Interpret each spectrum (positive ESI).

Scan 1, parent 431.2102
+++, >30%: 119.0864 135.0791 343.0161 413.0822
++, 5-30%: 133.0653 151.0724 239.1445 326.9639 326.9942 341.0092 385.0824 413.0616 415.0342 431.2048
Tentative composition C24H31O7+. This scan alone may not settle the call. Observed at 19.7 min.

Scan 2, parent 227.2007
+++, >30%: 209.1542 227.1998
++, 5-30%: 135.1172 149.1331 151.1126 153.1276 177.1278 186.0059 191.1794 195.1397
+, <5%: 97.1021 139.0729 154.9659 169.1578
Likely formula C14H26O2 ([M+H]+, ion C14H27O2+). Observed at 19.8 min.

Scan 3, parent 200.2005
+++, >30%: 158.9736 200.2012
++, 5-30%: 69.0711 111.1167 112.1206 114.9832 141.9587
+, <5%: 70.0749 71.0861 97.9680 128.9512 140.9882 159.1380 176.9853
Fragments with one fitting formula: 111.1167 C8H15+, 69.0711 C5H9+. No confident formula. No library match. Observed at 19.8 min.

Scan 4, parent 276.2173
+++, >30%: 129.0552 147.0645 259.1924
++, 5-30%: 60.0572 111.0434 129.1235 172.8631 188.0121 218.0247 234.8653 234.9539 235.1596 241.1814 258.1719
Tentative composition C14H30NO4+. Observed at 20.0 min.
Assigned peaks: m/z 111.0434 C6H7O2+ (C8H23NO2 lost); m/z 129.0552 C6H9O3+ (C8H21NO lost); m/z 241.1814 C14H25O3+ (H2O + NH3 lost); m/z 259.1924 C14H27O4+ (NH3 lost)
Candidates for C14H26O4 [M+NH4]+, with the chance of each: Mono(2-ethylhexyl) adipate, CCCCC(CC)COC(=O)CCCCC(=O)O: 0.20; 6-octoxy-6-oxohexanoic acid, CCCCCCCCOC(=O)CCCCC(=O)O: 0.03; other: 0.77

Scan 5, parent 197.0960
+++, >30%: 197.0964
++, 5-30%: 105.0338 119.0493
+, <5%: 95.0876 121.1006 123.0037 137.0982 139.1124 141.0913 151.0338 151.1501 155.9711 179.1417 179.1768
Likely formula C14H12O ([M+H]+, ion C14H13O+). Observed at 20.2 min.

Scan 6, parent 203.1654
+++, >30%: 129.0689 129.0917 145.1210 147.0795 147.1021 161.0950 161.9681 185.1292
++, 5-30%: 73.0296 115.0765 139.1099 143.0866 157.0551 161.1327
Neutral losses: C4H8 to 147.1021. Fragments with one fitting formula: 73.0296 C3H5O2+. No confident formula. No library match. Observed at 20.2 min.

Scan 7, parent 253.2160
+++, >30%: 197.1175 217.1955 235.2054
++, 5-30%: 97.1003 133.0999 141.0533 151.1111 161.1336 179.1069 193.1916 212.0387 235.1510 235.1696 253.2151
Tentative composition C16H29O2+. Observed at 20.3 min.

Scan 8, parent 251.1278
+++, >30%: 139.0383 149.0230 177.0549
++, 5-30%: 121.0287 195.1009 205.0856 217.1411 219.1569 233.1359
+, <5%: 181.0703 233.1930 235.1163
Tentative composition C14H19O4+. This spectrum alone may not be enough to confirm it. Observed at 20.3 min.
Assigned peaks: m/z 121.0287 C7H5O2+ (C7H14O2 lost); m/z 149.0230 C8H5O3+ (C6H14O lost); m/z 177.0549 C10H9O3+ (C4H10O lost); m/z 195.1009 C11H15O3+ (C3H4O lost); m/z 205.0856 C12H13O3+ (C2H6O lost)
Candidates for C14H18O4 [M+H]+, with the chance of each: 2-O-butyl 1-O-ethyl benzene-1,2-dicarboxylate, CCCCOC(=O)c1ccccc1C(=O)OCC: 0.21; other: 0.79

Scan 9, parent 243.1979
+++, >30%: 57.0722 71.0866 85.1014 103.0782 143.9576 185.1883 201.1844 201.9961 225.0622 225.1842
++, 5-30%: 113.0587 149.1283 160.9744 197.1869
Formula candidates: C14H27O3+ 0.55. Top candidate: [M+H]+ of C14H26O3. Under C14H27O3+: main product ions: 225.1842 C14H25O2+, 201.1844 C12H25O2+, 85.1014 C6H13+, 71.0866 C5H11+. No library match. Observed at 20.4 min.

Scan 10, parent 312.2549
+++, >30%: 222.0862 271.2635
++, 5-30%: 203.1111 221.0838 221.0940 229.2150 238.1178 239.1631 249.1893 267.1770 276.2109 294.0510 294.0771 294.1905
Tentative composition C18H34NO3+. This ion alone may not settle the call. Much of the strong signal is not assigned to this ion. Observed at 20.5 min.

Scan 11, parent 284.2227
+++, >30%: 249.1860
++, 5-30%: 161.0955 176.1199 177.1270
Likely formula C16H26O3 ([M+NH4]+, ion C16H30NO3+). Observed at 20.5 min.
Assigned peaks: m/z 249.1860 C16H25O2+ (H2O + NH3 lost)

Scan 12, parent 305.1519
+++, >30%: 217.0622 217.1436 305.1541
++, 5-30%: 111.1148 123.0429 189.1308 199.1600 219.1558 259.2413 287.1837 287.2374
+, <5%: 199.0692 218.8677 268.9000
Likely formula C16H26O3 ([M+K]+, ion C16H26KO3+). This ion alone may not settle the call. Observed at 20.5 min.
Assigned peaks: m/z 217.0622 C11H14KO2+ (C5H12O lost); m/z 305.1541 C16H26KO3+ (precursor)

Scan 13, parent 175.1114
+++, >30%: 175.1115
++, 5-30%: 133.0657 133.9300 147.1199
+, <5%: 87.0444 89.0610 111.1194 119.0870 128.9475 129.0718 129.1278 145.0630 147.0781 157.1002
Neutral losses: H2O to 157.1002, C3H6 to 133.0657. Fragments with one fitting formula: 129.0718 C10H9+, 119.0870 C9H11+. No confident formula. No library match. Observed at 20.5 min.

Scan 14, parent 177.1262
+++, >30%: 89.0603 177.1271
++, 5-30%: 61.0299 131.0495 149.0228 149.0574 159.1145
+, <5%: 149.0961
Tentative composition C12H17O+. Possibly formed in the source. Much of the strong signal is not assigned to this ion. Observed at 20.5 min.

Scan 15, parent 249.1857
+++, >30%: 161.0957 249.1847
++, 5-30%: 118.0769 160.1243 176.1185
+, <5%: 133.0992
Likely formula C16H24O2 ([M+H]+, ion C16H25O2+). Observed at 20.5 min.
Assigned peaks: m/z 161.0957 C11H13O+ (C5H12O lost); m/z 249.1847 C16H25O2+ (precursor)

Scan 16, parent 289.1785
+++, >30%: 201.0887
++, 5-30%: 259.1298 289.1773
Tentative composition C16H26NaO3+. This ion alone may not settle the call. Observed at 20.6 min.
Assigned peaks: m/z 201.0887 C11H14NaO2+ (C5H12O lost); m/z 259.1298 C14H20NaO3+ (C2H6 lost); m/z 289.1773 C16H26NaO3+ (precursor)

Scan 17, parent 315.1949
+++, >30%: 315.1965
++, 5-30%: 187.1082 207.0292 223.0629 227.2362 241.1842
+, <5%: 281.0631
Ion formula C20H27O3+; adduct and structure open. This scan alone may not settle the call. Observed at 20.6 min.

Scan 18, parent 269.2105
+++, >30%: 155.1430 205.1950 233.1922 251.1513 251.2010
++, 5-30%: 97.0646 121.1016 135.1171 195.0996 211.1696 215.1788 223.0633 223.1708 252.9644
Neutral losses: H2O to 251.2010, C2H6O to 223.1708, 3 H2O to 215.1788, CH2O2 + H2O to 205.1950. Fragments with one fitting formula: 121.1016 C9H13+. No confident formula. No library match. Observed at 20.9 min.

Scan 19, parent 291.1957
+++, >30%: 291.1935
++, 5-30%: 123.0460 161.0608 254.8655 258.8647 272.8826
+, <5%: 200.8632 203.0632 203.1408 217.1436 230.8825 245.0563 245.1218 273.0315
No confident formula. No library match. Observed at 21.0 min.

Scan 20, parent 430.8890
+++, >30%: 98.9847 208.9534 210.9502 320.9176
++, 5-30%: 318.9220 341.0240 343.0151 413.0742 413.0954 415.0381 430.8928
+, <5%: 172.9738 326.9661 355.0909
Likely inorganic or metal-containing ion. Observed at 21.2 min.

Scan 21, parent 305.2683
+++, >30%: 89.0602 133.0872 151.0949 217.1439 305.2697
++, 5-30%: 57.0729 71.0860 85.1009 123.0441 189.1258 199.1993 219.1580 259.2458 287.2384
Tentative composition C17H37O4+. Observed at 21.3 min.

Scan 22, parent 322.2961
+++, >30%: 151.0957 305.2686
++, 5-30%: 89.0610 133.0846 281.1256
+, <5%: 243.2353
Likely formula C17H36O4 ([M+NH4]+, ion C17H40NO4+). This scan alone may not settle the call. Observed at 21.4 min.
Assigned peaks: m/z 305.2686 C17H37O4+ (NH3 lost)
Candidates for C17H36O4 [M+NH4]+, with the chance of each: 2-[2-(2-undecoxyethoxy)ethoxy]ethanol, CCCCCCCCCCCOCCOCCOCCO: 0.36; 2-[2-[2-(9-methyldecoxy)ethoxy]ethoxy]ethanol, CC(C)CCCCCCCCOCCOCCOCCO: 0.07; 2-[2-[2-(8-methyldecoxy)ethoxy]ethoxy]ethanol, CCC(C)CCCCCCCOCCOCCOCCO: 0.04; other: 0.53

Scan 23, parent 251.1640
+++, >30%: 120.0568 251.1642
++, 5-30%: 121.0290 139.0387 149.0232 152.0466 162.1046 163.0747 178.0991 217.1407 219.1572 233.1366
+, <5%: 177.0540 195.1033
Likely formula C15H22O3 ([M+H]+, ion C15H23O3+). This scan alone may not settle the call. Observed at 21.4 min.
Assigned peaks: m/z 121.0290 C7H5O2+ (C8H18O lost); m/z 139.0387 C7H7O3+ (C8H16 lost); m/z 195.1033 C11H15O3+ (C4H8 lost); m/z 251.1642 C15H23O3+ (precursor)
Candidates for C15H22O3 [M+H]+, with the chance of each: 2-Ethylhexyl salicylate, CCCCC(CC)COC(=O)c1ccccc1O: 0.31; Octylparaben, CCCCCCCCOC(=O)c1ccc(O)cc1: 0.15; tert-butyl 4-tert-butylbenzenecarboperoxoate, CC(C)(C)OOC(=O)c1ccc(C(C)(C)C)cc1: 0.07; 3,5-Di-Tert-Butyl-4-Hydroxybenzoic Acid, CC(C)(C)c1cc(C(=O)O)cc(C(C)(C)C)c1O: 0.05; butyl 4-tert-butylbenzenecarboperoxoate, CCCCOOC(=O)c1ccc(C(C)(C)C)cc1: 0.04; other: 0.38

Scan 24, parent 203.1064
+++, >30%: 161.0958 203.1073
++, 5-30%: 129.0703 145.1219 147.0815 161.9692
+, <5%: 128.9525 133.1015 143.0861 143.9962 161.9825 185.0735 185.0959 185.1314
Tentative composition C13H15O2+. Observed at 21.5 min.
Assigned peaks: m/z 129.0703 C10H9+ (C3H6O2 lost); m/z 133.1015 C10H13+ (C3H2O2 lost); m/z 143.0861 C11H11+ (C2H4O2 lost); m/z 147.0815 C10H11O+ (C3H4O lost); m/z 161.0958 C11H13O+ (C2H2O lost); m/z 185.0959 C13H13O+ (H2O lost); m/z 203.1073 C13H15O2+ (precursor)
Candidates for C13H14O2 [M+H]+, with the chance of each: CC(=O)c1ccc2c(c1)C=CC(C)(C)O2: 0.08; octadecanoyl-[ACP], C=C(C)C1Cc2cc(C(C)=O)ccc2O1: 0.08; other: 0.84

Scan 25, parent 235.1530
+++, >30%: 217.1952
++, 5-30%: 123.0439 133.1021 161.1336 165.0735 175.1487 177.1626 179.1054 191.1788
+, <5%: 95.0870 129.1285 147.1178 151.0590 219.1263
Fragments with one fitting formula: 161.1336 C12H17+, 133.1021 C10H13+. No confident formula. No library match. Observed at 21.5 min.

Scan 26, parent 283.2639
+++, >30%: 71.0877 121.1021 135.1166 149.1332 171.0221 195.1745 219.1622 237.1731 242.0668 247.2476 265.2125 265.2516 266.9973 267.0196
Tentative composition C18H35O2+. Observed at 21.5 min.

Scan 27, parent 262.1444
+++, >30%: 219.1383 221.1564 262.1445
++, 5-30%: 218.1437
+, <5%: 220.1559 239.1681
Tentative composition C15H20NO3+. Observed at 21.6 min.
Assigned peaks: m/z 219.1383 C14H19O2+ (HNCO lost); m/z 262.1445 C15H20NO3+ (precursor)

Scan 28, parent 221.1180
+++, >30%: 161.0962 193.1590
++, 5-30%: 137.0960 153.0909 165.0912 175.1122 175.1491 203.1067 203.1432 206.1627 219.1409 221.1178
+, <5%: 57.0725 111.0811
Likely formula C13H16O3 ([M+H]+, ion C13H17O3+). Observed at 21.6 min.
Assigned peaks: m/z 111.0811 C7H11O+ (C6H6O2 lost); m/z 137.0960 C9H13O+ (C4H4O2 lost); m/z 153.0909 C9H13O2+ (C4H4O lost); m/z 161.0962 C11H13O+ (C2H4O2 lost); m/z 165.0912 C10H13O2+ (C3H4O lost); m/z 175.1122 C12H15O+ (CH2O2 lost); m/z 203.1067 C13H15O2+ (H2O lost); m/z 221.1178 C13H17O3+ (precursor)

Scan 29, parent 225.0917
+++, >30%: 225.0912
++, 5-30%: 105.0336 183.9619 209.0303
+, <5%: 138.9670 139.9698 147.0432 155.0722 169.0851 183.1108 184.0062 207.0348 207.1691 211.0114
Tentative composition C15H13O2+. This spectrum alone may not be enough to confirm it. Observed at 21.9 min.

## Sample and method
Acquired on: TripleTOF 5600
Run details: run type: blank; method: TripleTOF 5600+ positive, Phenyl-Hexyl nanoLC
Study: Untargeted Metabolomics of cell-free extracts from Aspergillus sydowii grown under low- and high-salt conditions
